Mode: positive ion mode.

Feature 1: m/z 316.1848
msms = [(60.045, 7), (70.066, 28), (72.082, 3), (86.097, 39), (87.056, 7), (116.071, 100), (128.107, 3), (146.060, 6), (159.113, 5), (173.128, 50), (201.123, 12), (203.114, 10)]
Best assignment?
Small ions: 173.128 C8H17N2O2+, 159.113 C7H15N2O2+, 116.071 C5H10NO2+. Elutes at 1.1 min.

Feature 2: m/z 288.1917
msms = [(69.071, 5, "C5H9+"), (72.082, 7, "C4H10N+"), (86.097, 100, "C5H12N+"), (118.086, 8, "C5H12NO2+"), (129.102, 9, "C6H13N2O+"), (143.118, 4), (171.113, 15, "C8H15N2O2+"), (175.108, 12, "C7H15N2O3+"), (288.192, 8, "C13H26N3O4+ precursor")]
What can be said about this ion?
[M+H]+ of C13H25N3O4; a weak lead is Ile-Gly-Val, CCC(C)C(N)C(=O)NCC(=O)NC(C(=O)O)C(C)C or something close to it. Class: Polypeptides. Elutes at 1.2 min.
Candidates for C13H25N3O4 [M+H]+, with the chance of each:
  Ile-Gly-Val, CCC(C)C(N)C(=O)NCC(=O)NC(C(=O)O)C(C)C (57%)
  Leu-Gly-Val, CC(C)CC(N)C(=O)NCC(=O)NC(C(=O)O)C(C)C (6%)
  other (37%)

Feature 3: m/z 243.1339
msms = [(69.071, 11, "C5H9+"), (70.066, 2), (84.045, 51, "C4H6NO+"), (86.097, 100, "C5H12N+"), (98.060, 8, "C5H8NO+"), (98.097, 3), (126.055, 5, "C6H8NO2+"), (129.066, 41, "C5H9N2O2+"), (144.102, 6, "C7H14NO2+ (C4H5NO2 lost)"), (169.134, 5, "C9H17N2O+ (C2H2O3 lost)"), (197.128, 94, "C10H17N2O2+ (CH2O2 lost)"), (225.123, 30, "C11H17N2O3+ (H2O lost)"), (243.135, 6, "C11H19N2O4+ precursor")]
What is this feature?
C11H19N2O4+; most likely C11H18N2O4 as [M+H]+. No structure assigned. Class: Carboxylic acids and derivatives. Elutes at 1.2 min.
Candidates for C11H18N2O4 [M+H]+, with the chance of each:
  3-(5-butan-2-yl-3,6-dioxopiperazin-2-yl)propanoic acid, CCC(C)C1NC(=O)C(CCC(=O)O)NC1=O (7%)
  PyroglutamylIsoleucine, CCC(C)C(NC(=O)C1CCC(=O)N1)C(=O)O (6%)
  Pyroglutamylleucine, CC(C)CC(NC(=O)C1CCC(=O)N1)C(=O)O (5%)
  other (82%)

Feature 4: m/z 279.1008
msms = [(56.050, 36, "C3H6N+"), (61.012, 20, "C2H5S+"), (72.082, 4), (74.061, 4), (84.045, 8, "C4H6NO+"), (102.055, 4, "C4H8NO2+"), (104.053, 100, "C4H10NS+"), (130.050, 7, "C5H8NO3+"), (148.060, 31, "C5H10NO4+"), (180.905, 6), (231.097, 8, "C9H15N2O5+ (CH4S lost)"), (279.100, 25, "C10H19N2O5S+ precursor")]
What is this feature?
[M+H]+ of C10H18N2O5S; a weak lead is Met-Glu, CSCCC(N)C(=O)NC(CCC(=O)O)C(=O)O or something close to it. Class: Carboxylic acids and derivatives. Elutes at 0.4 min.
Candidates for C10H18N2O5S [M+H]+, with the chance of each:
  Met-Glu, CSCCC(N)C(=O)NC(CCC(=O)O)C(=O)O (60%)
  other (40%)

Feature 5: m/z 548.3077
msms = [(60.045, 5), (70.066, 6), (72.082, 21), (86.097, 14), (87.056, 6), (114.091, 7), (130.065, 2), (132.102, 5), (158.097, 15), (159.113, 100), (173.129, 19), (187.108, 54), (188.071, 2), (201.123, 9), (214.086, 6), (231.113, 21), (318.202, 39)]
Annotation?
Small ions: 173.129 C8H17N2O2+, 159.113 C7H15N2O2+, 158.097 C11H12N+, 114.091 C6H12NO+, 87.056 C3H7N2O+. Ranked ion formulas (unconfirmed): C27H42N5O7+ 0.11. Elutes at 1.3 min.

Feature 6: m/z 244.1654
msms = [(70.066, 100, "C4H8N+"), (84.081, 29, "C5H10N+"), (101.108, 5, "C5H13N2+"), (129.102, 23, "C6H13N2O+"), (130.086, 16, "C6H12NO2+"), (147.076, 5, "C5H11N2O3+ (C6H11N lost)"), (147.113, 27, "C6H15N2O2+ (C5H7NO lost)"), (155.081, 10, "C7H11N2O2+ (C4H11NO lost)"), (157.097, 8, "C7H13N2O2+ (C4H9NO lost)"), (184.109, 3), (185.092, 45, "C8H13N2O3+ (C3H9N lost)"), (203.052, 55), (209.128, 4), (214.129, 3), (226.154, 8), (227.115, 6), (244.166, 51, "C11H22N3O3+ precursor")]
Annotation?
Best ion formula, uncertain: C11H22N3O3+. This spectrum alone may not be enough to confirm it. Elutes at 0.3 min.

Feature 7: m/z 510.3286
msms = [(70.066, 48, "C4H8N+"), (72.082, 21, "C4H10N+"), (116.071, 15, "C5H10NO2+"), (169.133, 2), (171.149, 13, "C9H19N2O+"), (197.128, 3), (199.144, 15, "C10H19N2O2+"), (213.123, 100, "C10H17N2O3+"), (312.192, 5, "C15H26N3O4+"), (510.329, 5, "C25H44N5O6+ precursor")]
What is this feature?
Likely CC(C)C(N)C(=O)NC(C(=O)NC(C(=O)N1CCCC1C(=O)N1CCCC1C(=O)O)C(C)C)C(C)C or a close isomer (C25H43N5O6, [M+H]+). Elutes at 1.3 min.
Candidates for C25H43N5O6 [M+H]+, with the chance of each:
  CC(C)C(N)C(=O)NC(C(=O)NC(C(=O)N1CCCC1C(=O)N1CCCC1C(=O)O)C(C)C)C(C)C (79%)
  other (21%)

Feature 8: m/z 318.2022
msms = [(60.045, 15, "C2H6NO+"), (72.082, 20, "C4H10N+"), (86.097, 51, "C5H12N+"), (87.056, 15, "C3H7N2O+"), (114.092, 5, "C6H12NO+"), (118.086, 5, "C5H12NO2+"), (128.107, 6, "C7H14NO+"), (132.102, 2), (159.113, 40, "C7H15N2O2+"), (173.128, 100, "C8H17N2O2+"), (187.108, 14, "C8H15N2O3+"), (201.123, 38, "C9H17N2O3+"), (231.170, 3), (318.202, 4, "C14H28N3O5+ precursor")]
Which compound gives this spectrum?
[M+H]+ of C14H27N3O5; a weak lead is Ser-Val-Leu, CC(C)CC(NC(=O)C(NC(=O)C(N)CO)C(C)C)C(=O)O or something close to it. Class: Carboxylic acids and derivatives. Elutes at 1.2 min.
Candidates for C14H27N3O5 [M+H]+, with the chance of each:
  Ser-Val-Ile, CCC(C)C(NC(=O)C(NC(=O)C(N)CO)C(C)C)C(=O)O (20%)
  Ser-Val-Leu, CC(C)CC(NC(=O)C(NC(=O)C(N)CO)C(C)C)C(=O)O (15%)
  Ser-Leu-Val, CC(C)CC(NC(=O)C(N)CO)C(=O)NC(C(=O)O)C(C)C (7%)
  other (58%)

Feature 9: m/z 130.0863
msms = [(84.045, 17, "C4H6NO+ (C2H6O lost)"), (84.081, 100, "C5H10N+ (CH2O2 lost)"), (130.086, 48, "C6H12NO2+ precursor")]
What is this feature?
[M+H]+ of C6H11NO2; best candidate, uncertain: Pipecolic acid, O=C(O)C1CCCCN1. Class: Carboxylic acids and derivatives. Elutes at 0.2 min.
Candidates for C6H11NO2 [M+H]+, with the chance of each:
  Pipecolic acid, O=C(O)C1CCCCN1 (70%)
  other (30%)

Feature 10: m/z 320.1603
msms = [(70.066, 100, "C4H8N+"), (120.081, 7, "C8H10N+"), (127.087, 81, "C6H11N2O+"), (128.071, 2), (155.081, 52, "C7H11N2O2+"), (166.086, 3), (263.139, 15, "C14H19N2O3+ (C2H3NO lost)"), (303.133, 2), (320.160, 32, "C16H22N3O4+ precursor")]
What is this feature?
[M+H]+ of C16H21N3O4; a weak lead is Gly-Phe-Pro, NCC(=O)NC(Cc1ccccc1)C(=O)N1CCCC1C(=O)O or something close to it. Elutes at 1.3 min.
Candidates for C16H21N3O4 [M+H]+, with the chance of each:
  Gly-Phe-Pro, NCC(=O)NC(Cc1ccccc1)C(=O)N1CCCC1C(=O)O (34%)
  Gly-Pro-Phe, NCC(=O)N1CCCC1C(=O)NC(Cc1ccccc1)C(=O)O (15%)
  other (51%)

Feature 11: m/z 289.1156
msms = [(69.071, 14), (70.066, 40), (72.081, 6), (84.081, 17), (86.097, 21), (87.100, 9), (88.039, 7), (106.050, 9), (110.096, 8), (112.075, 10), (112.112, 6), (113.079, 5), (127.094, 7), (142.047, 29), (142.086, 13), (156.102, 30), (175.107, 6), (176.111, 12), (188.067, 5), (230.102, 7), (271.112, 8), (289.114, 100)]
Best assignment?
Small ions: 156.102 C8H14NO2+, 142.086 C7H12NO2+, 112.112 C7H14N+, 110.096 C7H12N+, 106.050 C3H8NO3+, 88.039 C3H6NO2+, 86.097 C5H12N+, 72.081 C4H10N+. Elutes at 0.7 min.

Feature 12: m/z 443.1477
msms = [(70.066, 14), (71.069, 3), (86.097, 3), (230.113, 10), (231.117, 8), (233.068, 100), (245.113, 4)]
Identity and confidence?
Ranked ion formulas (unconfirmed): C21H24N4O5P+ 0.16; C22H24ClN4O4+ 0.14. Elutes at 0.9 min.

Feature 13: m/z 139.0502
msms = [(93.045, 9, "C5H5N2+ (CH2O2 lost)"), (95.061, 14, "C5H7N2+ (CO2 lost)"), (121.040, 78, "C6H5N2O+ (H2O lost)"), (139.050, 100, "C6H7N2O2+ precursor")]
Which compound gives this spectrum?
Likely Urocanic acid, O=C(O)C=Cc1cnc[nH]1 (C6H6N2O2, [M+H]+). Elutes at 0.3 min.
Candidates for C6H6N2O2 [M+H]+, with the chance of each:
  Urocanic acid, O=C(O)C=Cc1cnc[nH]1 (81%)
  other (19%)

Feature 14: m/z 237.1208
msms = [(52.010, 1), (82.092, 1), (86.097, 1, "C5H12N+"), (120.081, 6, "C8H10N+"), (136.931, 1), (138.053, 17, "C5H9NNaO2+ (C5H9NO lost)"), (140.068, 16, "C5H11NNaO2+ (C5H7NO lost)"), (172.952, 1), (196.116, 2), (213.940, 2), (237.121, 100, "C10H18N2NaO3+ precursor")]
What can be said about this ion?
Likely Valylproline, CC(C)C(N)C(=O)N1CCCC1C(=O)O or a close isomer (C10H18N2O3, [M+Na]+). Another ion of the same compound would help confirm this. Elutes at 0.9 min.

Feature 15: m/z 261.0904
msms = [(56.050, 5, "C3H6N+"), (70.066, 4), (84.045, 63, "C4H6NO+"), (84.081, 5, "C5H10N+"), (86.097, 100, "C5H12N+"), (102.055, 6, "C4H8NO2+"), (102.092, 3), (104.053, 6, "C4H10NS+"), (129.066, 7, "C5H9N2O2+"), (130.050, 12, "C5H8NO3+"), (132.102, 53, "C6H14NO2+"), (133.032, 4), (142.050, 3), (150.058, 11, "C5H12NO2S+"), (158.060, 5, "C10H8NO+"), (167.081, 12, "C8H11N2O2+ (C2H6O2S lost)"), (197.128, 28, "C10H17N2O2+ (O2S lost)"), (198.112, 9, "C10H16NO3+ (HNOS lost)"), (213.087, 7, "C9H13N2O4+ (CH4S lost)"), (215.118, 8), (243.134, 14), (244.117, 9)]
Identity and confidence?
Best ion formula, uncertain: C10H17N2O4S+. Class: Carboxylic acids and derivatives. Elutes at 1.0 min.

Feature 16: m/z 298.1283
msms = [(61.029, 2), (69.034, 5, "C4H5O+"), (85.029, 26, "C4H5O2+"), (97.029, 5, "C5H5O2+"), (109.029, 3), (118.065, 16, "C8H8N+"), (127.039, 5, "C6H7O3+"), (132.081, 14, "C9H10N+"), (136.076, 100, "C8H10NO+"), (145.049, 3), (146.060, 3), (160.076, 2), (178.086, 3), (184.075, 3), (196.075, 3), (214.086, 9, "C13H12NO2+ (CH8O4 lost)"), (262.107, 5, "C14H16NO4+ (2 H2O lost)"), (298.127, 2, "C14H20NO6+ precursor")]
What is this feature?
C14H20NO6+; most likely C14H19NO6 as [M+H]+. No structure assigned. Elutes at 1.3 min.
Candidates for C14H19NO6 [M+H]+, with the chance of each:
  OCC1OC(ON=CCc2ccccc2)C(O)C(O)C1O (44%)
  other (56%)

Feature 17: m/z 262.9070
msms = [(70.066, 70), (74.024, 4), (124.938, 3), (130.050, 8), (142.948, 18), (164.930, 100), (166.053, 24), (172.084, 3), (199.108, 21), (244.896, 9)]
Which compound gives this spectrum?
Reads as inorganic or metal-containing ion. A better scan would help confirm this. Elutes at 0.3 min.

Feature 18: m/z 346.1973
msms = [(55.055, 4), (70.066, 15, "C4H8N+"), (72.082, 100, "C4H10N+"), (84.045, 8, "C4H6NO+"), (86.097, 11, "C5H12N+"), (102.055, 20, "C4H8NO2+"), (116.071, 2), (118.086, 9, "C5H12NO2+"), (136.075, 6, "C8H10NO+"), (137.079, 4), (169.133, 7, "C9H17N2O+"), (183.113, 21, "C9H15N2O2+"), (197.129, 3), (199.181, 2), (201.123, 41, "C9H17N2O3+"), (229.118, 74, "C10H17N2O4+"), (247.130, 5)]
Best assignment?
C15H28N3O6+; most likely C15H27N3O6 as [M+H]+. No structure assigned. Elutes at 1.0 min.
Candidates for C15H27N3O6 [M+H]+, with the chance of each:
  Val-Glu-Val, CC(C)C(N)C(=O)NC(CCC(=O)O)C(=O)NC(C(=O)O)C(C)C (28%)
  Glu-Val-Val, CC(C)C(NC(=O)C(NC(=O)C(N)CCC(=O)O)C(C)C)C(=O)O (10%)
  other (62%)

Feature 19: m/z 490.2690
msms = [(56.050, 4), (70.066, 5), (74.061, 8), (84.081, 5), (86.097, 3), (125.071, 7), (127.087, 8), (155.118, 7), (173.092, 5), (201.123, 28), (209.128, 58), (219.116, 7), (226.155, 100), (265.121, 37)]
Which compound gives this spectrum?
Small ions: 155.118 C8H15N2O+, 127.087 C6H11N2O+, 125.071 C6H9N2O+. Ranked ion formulas (unconfirmed): C21H40N5O6S+ 0.17. Elutes at 0.5 min.

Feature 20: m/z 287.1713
msms = [(57.071, 5, "C4H9+"), (60.056, 3), (70.066, 33, "C4H8N+"), (72.081, 4, "C4H10N+"), (85.065, 9, "C5H9O+"), (86.061, 4, "C4H8NO+"), (112.087, 15, "C5H10N3+"), (113.060, 4, "C6H9O2+"), (116.071, 10, "C5H10NO2+"), (128.082, 7, "C5H10N3O+"), (158.060, 22, "C10H8NO+"), (158.092, 5, "C6H12N3O2+"), (174.087, 22, "C6H12N3O3+"), (175.119, 4, "C6H15N4O2+"), (181.133, 9, "C10H17N2O+"), (182.118, 4, "C10H16NO2+"), (184.133, 6, "C10H18NO2+"), (227.139, 13, "C11H19N2O3+ (CH4N2O lost)"), (228.123, 10, "C11H18NO4+ (CH5N3 lost)"), (241.097, 37), (269.087, 4), (287.171, 100, "C12H23N4O4+ precursor")]
What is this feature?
C12H23N4O4+; most likely C12H22N4O4 as [M+H]+. No structure assigned. Class: Carboxylic acids and derivatives. Elutes at 1.4 min.

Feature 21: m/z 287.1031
msms = [(70.066, 1), (84.082, 1), (113.060, 2), (124.037, 12, "C4H7NNaO2+"), (140.068, 2), (170.117, 1), (188.035, 39, "C5H11NNaO3S+ (C5H9NO lost)"), (196.082, 14), (223.105, 52, "C9H16N2NaO3+ (CH4OS lost)"), (287.103, 100, "C10H20N2NaO4S+ precursor")]
Best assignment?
C10H20N2NaO4S+; most likely C10H20N2O4S as [M+Na]+. No structure assigned. Class: Carboxylic acids and derivatives. Elutes at 0.5 min.
Candidates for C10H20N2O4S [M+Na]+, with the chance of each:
  CC(C)C(N)C(=O)NC(CC[S+](C)[O-])C(=O)O (28%)
  CC(C)C(NC(=O)C(N)CCS(C)=O)C(=O)O (in silico) (7%)
  other (65%)

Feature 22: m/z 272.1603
msms = [(70.066, 100, "C4H8N+"), (72.081, 4, "C4H10N+"), (127.087, 85, "C6H11N2O+"), (155.081, 51, "C7H11N2O2+"), (215.139, 23, "C10H19N2O3+ (C2H3NO lost)"), (255.133, 3), (272.160, 16, "C12H22N3O4+ precursor")]
Which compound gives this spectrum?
[M+H]+ of C12H21N3O4; a weak lead is Gly-Pro-Val, CC(C)C(NC(=O)C1CCCN1C(=O)CN)C(=O)O or something close to it. Elutes at 0.7 min.
Candidates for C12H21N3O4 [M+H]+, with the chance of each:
  Gly-Pro-Val, CC(C)C(NC(=O)C1CCCN1C(=O)CN)C(=O)O (68%)
  other (32%)

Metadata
Organism: Pseudomonas aeruginosa
Acquired on: Q Exactive Focus
Preparation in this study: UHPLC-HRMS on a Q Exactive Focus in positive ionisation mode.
Genotype: wild type
Method: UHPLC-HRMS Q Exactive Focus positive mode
Strain: PA14
Dataset: PA M1 PA14 dataset workshop material
